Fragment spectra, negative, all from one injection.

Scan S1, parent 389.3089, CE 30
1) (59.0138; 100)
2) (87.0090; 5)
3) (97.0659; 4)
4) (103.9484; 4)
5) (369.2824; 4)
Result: Candidate ion formulas, none certain: C22H45O3S- (89% of fragment height). If right, neutral C22H46O3S, [M-H]-. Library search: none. The spectrum may be mixed. Retention time: 16.9 min.

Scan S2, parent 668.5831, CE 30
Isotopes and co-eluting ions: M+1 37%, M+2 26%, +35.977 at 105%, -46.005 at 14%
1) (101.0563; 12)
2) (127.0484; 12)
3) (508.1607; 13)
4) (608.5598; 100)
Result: Composition C40H78NO6-; not identified further. Retention time: 16.9 min.

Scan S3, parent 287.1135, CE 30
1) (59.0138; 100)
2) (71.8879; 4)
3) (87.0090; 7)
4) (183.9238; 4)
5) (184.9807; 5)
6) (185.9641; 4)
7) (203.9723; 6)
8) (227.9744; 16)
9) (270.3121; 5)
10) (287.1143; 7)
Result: Peaks explained: 87.0090 C3H3O3-, 59.0138 C2H3O2-. Ion formula probably C13H19O7-. The spectrum may be mixed. Retention time: 16.9 min.

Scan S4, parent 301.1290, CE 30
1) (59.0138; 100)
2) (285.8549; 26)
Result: Composition C14H21O7-; not identified further. This scan alone may not settle the call. The spectrum may be mixed. Retention time: 16.9 min.

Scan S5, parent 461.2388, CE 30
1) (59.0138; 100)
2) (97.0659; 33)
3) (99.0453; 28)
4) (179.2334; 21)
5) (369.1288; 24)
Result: Fragment formulas: 99.0453 C5H7O2-, 97.0659 C6H9O-, 59.0138 C2H3O2-. Ion formula probably C22H37O10-. The spectrum may be mixed. Retention time: 16.8 min.

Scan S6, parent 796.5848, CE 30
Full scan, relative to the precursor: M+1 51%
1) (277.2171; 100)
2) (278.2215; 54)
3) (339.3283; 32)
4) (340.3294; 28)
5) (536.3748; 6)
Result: C45H83NO8P-; most likely C45H84NO8P as [M-H]-. No structure assigned. Retention time: 16.9 min.

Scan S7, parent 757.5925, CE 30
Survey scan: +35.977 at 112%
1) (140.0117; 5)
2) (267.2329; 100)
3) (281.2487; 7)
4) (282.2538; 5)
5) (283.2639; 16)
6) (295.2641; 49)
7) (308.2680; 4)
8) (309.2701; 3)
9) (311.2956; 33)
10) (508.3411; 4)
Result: Probably PE O-38:2, C43H84NO7P, as [M-H]-. What was isolated is the M+1 isotope of that ion. Retention time: 16.8 min.

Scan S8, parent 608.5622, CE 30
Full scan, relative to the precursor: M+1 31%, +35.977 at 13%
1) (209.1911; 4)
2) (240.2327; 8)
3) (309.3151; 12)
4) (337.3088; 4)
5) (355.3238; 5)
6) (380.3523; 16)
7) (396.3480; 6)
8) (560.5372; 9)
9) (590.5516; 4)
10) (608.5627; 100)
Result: Mass differences fit H2O to 590.5516. C38H74NO4-; most likely C38H75NO4 as [M-H]-. No structure assigned. Retention time: 16.8 min.

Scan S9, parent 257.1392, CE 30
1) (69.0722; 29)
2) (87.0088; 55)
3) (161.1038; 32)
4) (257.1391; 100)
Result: Composition C13H21O5-; not identified further. This scan alone may not settle the call. The spectrum may be mixed. Retention time: 16.8 min.

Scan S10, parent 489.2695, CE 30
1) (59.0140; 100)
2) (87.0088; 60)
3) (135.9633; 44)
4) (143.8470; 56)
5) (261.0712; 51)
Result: Ion formula probably C24H41O10-. Another ion of the same compound would help confirm this. The spectrum may be mixed. Retention time: 16.9 min.

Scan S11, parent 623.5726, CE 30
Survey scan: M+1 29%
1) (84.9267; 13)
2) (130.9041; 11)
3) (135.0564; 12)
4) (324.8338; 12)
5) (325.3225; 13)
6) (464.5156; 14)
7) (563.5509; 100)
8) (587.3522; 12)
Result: Mass differences fit C2H4O2 to 563.5509. Ion formula probably C38H75N2O4-. Retention time: 16.8 min.

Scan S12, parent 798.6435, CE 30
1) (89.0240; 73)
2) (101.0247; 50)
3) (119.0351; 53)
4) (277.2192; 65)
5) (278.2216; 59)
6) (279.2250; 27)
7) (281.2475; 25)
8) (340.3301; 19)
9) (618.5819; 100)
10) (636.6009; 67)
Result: Mass differences fit C6H12O6 to 618.5819. Fragment formulas: 618.5819 C40H76NO3-, 119.0351 C4H7O4-, 101.0247 C4H5O3-, 89.0240 C3H5O3-. C46H88NO9-; most likely C46H89NO9 as [M-H]-. No structure assigned. The spectrum may be mixed. Retention time: 16.9 min.

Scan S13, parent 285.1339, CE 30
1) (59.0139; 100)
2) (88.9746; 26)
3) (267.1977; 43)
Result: Ion formula probably C14H21O6-. The spectrum may be mixed. Retention time: 16.9 min.

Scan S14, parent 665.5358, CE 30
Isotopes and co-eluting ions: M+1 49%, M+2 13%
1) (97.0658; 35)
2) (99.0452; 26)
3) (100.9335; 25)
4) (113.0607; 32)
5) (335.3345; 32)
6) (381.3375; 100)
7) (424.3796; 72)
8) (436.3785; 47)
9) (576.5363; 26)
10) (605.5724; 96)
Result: Ion formula probably C40H73O7-. Retention time: 16.8 min.

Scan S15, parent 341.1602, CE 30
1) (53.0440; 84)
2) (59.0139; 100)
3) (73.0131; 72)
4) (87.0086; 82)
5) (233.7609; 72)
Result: Fragment formulas: 87.0086 C3H3O3-, 59.0139 C2H3O2-. Ion formula probably C17H25O7-. The spectrum may be mixed. Retention time: 16.9 min.

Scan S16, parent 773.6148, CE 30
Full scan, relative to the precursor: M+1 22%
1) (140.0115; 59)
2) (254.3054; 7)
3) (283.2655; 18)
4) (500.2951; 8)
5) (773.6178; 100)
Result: C43H86N2O7P-; most likely C43H87N2O7P as [M-H]-. No structure assigned. This scan alone may not settle the call. Retention time: 16.9 min.

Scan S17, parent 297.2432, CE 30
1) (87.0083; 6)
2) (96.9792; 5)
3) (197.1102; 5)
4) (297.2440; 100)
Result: Ion formula probably C18H33O3-. The spectrum may be mixed. Retention time: 16.9 min.

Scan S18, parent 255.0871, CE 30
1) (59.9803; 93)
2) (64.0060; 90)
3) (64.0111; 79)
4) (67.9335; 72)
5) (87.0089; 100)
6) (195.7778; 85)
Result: Ion formula probably C12H15O6-. The spectrum may be mixed. Retention time: 16.8 min.

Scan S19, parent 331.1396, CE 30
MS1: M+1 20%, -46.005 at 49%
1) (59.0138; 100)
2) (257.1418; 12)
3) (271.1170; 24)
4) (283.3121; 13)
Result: Ion formula probably C15H23O8-. Retention time: 16.8 min.

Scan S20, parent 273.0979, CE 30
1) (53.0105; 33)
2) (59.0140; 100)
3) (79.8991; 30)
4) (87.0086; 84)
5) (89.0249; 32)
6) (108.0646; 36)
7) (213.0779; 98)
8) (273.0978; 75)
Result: Mass differences fit C2H4O2 to 213.0779. Composition C12H17O7-; not identified further. This scan alone may not settle the call. The spectrum may be mixed. Retention time: 16.8 min.

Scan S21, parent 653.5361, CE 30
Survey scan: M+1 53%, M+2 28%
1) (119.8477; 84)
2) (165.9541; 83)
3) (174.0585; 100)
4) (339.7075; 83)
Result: Reads as inorganic or metal-containing ion. Retention time: 16.8 min.

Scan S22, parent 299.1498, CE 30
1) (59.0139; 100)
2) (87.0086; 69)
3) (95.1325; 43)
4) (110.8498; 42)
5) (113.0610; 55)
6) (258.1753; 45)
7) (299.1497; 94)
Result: Ion formula probably C15H23O6-. This scan alone may not settle the call. The spectrum may be mixed. Retention time: 16.8 min.

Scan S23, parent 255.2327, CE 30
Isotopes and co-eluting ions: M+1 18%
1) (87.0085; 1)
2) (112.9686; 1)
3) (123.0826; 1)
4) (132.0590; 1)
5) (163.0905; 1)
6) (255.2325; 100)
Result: Ion formula probably C16H31O2-. This scan alone may not settle the call. Retention time: 16.9 min.

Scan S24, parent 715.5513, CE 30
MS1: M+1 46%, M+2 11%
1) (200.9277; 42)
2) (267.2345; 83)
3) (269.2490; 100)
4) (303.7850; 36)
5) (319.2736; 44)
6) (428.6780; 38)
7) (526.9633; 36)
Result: Ion formula probably C44H75O7-. This scan alone may not settle the call. Much of the strong signal is not assigned to this ion. Retention time: 16.9 min.

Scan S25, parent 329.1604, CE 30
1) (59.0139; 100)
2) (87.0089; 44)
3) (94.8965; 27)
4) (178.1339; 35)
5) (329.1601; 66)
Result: Ion formula probably C16H25O7-. The spectrum may be mixed. Retention time: 16.9 min.

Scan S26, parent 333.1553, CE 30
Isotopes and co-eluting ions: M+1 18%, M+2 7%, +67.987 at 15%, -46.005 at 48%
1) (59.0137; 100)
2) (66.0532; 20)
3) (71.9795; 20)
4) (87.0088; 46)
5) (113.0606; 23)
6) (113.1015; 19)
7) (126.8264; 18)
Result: Ion formula probably C15H25O8-. Retention time: 16.9 min.

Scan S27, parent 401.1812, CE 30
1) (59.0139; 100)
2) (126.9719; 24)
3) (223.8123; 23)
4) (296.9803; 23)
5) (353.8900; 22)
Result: Ion formula probably C19H29O9-. The spectrum may be mixed. Retention time: 16.9 min.

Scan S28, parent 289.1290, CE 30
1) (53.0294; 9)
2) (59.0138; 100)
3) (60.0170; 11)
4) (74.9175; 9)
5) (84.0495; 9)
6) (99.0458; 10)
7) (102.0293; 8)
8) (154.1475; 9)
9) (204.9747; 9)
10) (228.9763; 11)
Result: Composition C13H21O7-; not identified further. This scan alone may not settle the call. The spectrum may be mixed. Retention time: 16.8 min.

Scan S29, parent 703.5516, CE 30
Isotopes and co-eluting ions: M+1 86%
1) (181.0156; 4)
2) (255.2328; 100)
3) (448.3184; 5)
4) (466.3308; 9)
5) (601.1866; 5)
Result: Ion formula probably C43H75O7-. This scan alone may not settle the call. Retention time: 16.8 min.

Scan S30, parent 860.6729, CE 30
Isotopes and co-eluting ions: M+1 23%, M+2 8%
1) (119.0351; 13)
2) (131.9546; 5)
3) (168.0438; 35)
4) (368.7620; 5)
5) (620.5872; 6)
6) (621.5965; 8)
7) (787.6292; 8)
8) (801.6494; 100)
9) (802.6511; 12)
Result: Ion formula probably C48H92NO11-. What was isolated is the M+2 isotope of that ion. Retention time: 16.8 min.

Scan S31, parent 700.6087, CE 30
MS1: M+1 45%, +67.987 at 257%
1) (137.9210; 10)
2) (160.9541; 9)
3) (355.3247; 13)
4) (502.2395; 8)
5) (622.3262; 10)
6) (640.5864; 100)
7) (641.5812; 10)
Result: Ion formula probably C41H82NO7-. Retention time: 16.9 min.

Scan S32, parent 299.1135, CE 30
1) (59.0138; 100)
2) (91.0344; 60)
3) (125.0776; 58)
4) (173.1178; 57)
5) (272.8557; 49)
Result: Ion formula probably C14H19O7-. This scan alone may not settle the call. The spectrum may be mixed. Retention time: 16.8 min.

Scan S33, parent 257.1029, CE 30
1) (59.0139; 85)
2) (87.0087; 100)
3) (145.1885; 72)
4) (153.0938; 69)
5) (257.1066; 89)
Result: Main product ions: 87.0087 C3H3O3-, 59.0139 C2H3O2-. Ion formula probably C12H17O6-. The spectrum may be mixed. Retention time: 16.8 min.

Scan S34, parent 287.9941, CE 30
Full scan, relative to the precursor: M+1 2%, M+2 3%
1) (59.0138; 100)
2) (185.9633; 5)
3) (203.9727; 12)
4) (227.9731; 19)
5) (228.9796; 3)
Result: Mass differences fit C2H4O2 to 227.9731. Formula: undetermined. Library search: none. Retention time: 16.9 min.

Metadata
Organism: Caenorhabditis elegans
MS platform: Thermo Orbitrap ID-X Tribrid
Study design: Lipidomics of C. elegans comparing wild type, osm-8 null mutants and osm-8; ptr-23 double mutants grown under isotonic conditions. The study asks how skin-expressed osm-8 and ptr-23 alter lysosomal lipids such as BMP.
Time: day 1 adult
Material: whole worms (day 1 adults)
Method: negative mode lipidomics, C18
Medium: NGM plates with OP50, 51 mM NaCl
Genotype: wild type
Project: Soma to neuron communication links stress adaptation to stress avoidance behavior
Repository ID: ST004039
